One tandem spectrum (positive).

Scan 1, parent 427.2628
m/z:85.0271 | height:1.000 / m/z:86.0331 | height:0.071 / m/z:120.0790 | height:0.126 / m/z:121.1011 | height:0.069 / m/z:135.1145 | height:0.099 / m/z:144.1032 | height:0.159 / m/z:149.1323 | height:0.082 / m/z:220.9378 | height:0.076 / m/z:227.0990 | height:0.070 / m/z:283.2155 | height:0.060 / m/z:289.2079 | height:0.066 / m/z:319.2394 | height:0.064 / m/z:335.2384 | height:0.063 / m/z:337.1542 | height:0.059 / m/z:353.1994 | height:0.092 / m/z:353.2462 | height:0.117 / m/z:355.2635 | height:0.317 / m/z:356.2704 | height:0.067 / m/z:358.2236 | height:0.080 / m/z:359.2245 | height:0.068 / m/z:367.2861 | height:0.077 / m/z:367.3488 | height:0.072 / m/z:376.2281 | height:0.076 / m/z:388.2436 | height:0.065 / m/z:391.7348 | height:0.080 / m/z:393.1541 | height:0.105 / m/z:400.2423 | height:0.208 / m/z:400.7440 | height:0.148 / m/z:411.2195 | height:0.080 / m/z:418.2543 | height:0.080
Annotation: Low-mass fragments fit 149.1323 C11H17+, 121.1011 C9H13+, 85.0271 C4H5O2+. Eluted at 420 s.

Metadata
Source: Homo sapiens
Mass spectrometer: maXis
Preparation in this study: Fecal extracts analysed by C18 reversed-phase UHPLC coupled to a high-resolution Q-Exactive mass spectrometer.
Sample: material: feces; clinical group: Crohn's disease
Study: IBD Severity Part 2 Human Samples
Accession: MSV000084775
